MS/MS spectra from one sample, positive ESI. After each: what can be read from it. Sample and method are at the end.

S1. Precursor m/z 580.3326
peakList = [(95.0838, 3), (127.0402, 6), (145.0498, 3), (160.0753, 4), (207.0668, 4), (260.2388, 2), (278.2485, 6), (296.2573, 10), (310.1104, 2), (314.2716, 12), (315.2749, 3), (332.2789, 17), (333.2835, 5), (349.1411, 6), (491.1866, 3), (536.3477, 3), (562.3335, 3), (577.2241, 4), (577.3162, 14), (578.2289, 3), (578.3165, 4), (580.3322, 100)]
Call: Composition C27H50NO12+; not identified further. Observed at 3.5 min.

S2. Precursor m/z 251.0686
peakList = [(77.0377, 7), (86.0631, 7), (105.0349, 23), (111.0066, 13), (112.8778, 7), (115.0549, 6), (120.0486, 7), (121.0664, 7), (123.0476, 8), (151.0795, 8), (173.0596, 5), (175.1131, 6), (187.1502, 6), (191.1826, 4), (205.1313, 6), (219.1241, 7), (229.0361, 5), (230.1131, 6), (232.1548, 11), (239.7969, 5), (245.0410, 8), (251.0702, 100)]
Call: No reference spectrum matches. Formula: undetermined. Small ions: 115.0549 C9H7+, 77.0377 C6H5+. Observed at 3.6 min.

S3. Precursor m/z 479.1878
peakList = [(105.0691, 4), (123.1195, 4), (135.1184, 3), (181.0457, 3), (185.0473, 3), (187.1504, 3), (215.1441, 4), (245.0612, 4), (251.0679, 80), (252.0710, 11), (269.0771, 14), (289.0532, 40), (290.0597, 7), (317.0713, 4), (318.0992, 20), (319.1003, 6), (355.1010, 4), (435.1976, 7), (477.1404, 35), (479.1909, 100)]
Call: Best ion formula, uncertain: C22H32NaO10+. A better scan would help confirm this. (p = 0.89). Observed at 3.6 min.
Assigned peaks: m/z 479.1909 C22H32NaO10+ precursor; m/z 435.1976 C21H32NaO8+; m/z 289.0532 C9H14NaO9+; m/z 269.0771 C14H14NaO4+; m/z 215.1441 C15H19O+; m/z 105.0691 C8H9+

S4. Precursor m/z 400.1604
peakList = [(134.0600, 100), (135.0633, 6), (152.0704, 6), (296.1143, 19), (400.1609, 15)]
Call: Best ion formula, uncertain: C18H26NO9+. (p = 0.58). Observed at 3.6 min.
Assigned peaks: m/z 400.1609 C18H26NO9+ precursor; m/z 296.1143 C14H18NO6+; m/z 152.0704 C8H10NO2+; m/z 134.0600 C8H8NO+
Structure candidates for C18H25NO9 [M+H]+, most likely first: 0.11 CNc1ccccc1C(=O)OCC1OC(OC(C)(C)C(=O)O)C(O)C(O)C1O (in silico); 0.89 other

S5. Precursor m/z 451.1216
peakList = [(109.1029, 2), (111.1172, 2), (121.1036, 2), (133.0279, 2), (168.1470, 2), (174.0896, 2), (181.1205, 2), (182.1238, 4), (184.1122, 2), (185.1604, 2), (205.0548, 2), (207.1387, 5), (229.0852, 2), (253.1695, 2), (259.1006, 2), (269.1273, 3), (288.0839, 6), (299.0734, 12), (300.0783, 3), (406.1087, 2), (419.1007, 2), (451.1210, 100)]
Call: Best ion formula, uncertain: C19H24NaO11+. A better scan would help confirm this. Observed at 3.6 min.

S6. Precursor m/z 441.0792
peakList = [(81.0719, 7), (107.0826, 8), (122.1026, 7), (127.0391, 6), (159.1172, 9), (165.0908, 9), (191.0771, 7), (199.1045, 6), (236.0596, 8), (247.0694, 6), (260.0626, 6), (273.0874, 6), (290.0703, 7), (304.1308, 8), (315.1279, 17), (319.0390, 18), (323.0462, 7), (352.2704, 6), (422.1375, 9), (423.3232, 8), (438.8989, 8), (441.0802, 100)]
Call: Best ion formula, uncertain: C20H18NaO10+. A better scan would help confirm this. Observed at 3.8 min.

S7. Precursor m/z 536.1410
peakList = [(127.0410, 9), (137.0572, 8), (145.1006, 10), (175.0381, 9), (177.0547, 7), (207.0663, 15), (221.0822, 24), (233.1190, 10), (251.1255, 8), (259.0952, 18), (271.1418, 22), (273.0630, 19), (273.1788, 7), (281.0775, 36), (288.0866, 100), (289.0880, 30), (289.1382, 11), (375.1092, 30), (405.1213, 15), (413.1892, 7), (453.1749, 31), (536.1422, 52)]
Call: Likely formula C24H25NO13 ([M+H]+, ion C24H26NO13+). A better scan would help confirm this. (p = 0.76). Observed at 3.8 min.
Assigned peaks: m/z 536.1422 C24H26NO13+ precursor; m/z 405.1213 C23H19NO6+•; m/z 375.1092 C19H19O8+; m/z 288.0866 C15H14NO5+; m/z 273.0630 C14H11NO5+•; m/z 259.0952 C15H15O4+; m/z 207.0663 C11H11O4+; m/z 177.0547 C10H9O3+; m/z 175.0381 C10H7O3+; m/z 145.1006 C11H13+

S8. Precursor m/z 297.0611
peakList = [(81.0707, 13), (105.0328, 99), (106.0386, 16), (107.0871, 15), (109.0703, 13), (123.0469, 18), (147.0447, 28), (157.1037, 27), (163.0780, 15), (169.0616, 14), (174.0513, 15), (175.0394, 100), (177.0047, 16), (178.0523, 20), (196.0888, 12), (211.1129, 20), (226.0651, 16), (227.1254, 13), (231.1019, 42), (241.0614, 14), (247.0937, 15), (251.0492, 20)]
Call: Best ion formula, uncertain: C13H13O8+. A better scan would help confirm this. Much of the strong signal is not assigned to this ion. Observed at 3.8 min.

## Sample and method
Organism or sample type: Citrus sinensis
Instrument: maXis 4G
Preparation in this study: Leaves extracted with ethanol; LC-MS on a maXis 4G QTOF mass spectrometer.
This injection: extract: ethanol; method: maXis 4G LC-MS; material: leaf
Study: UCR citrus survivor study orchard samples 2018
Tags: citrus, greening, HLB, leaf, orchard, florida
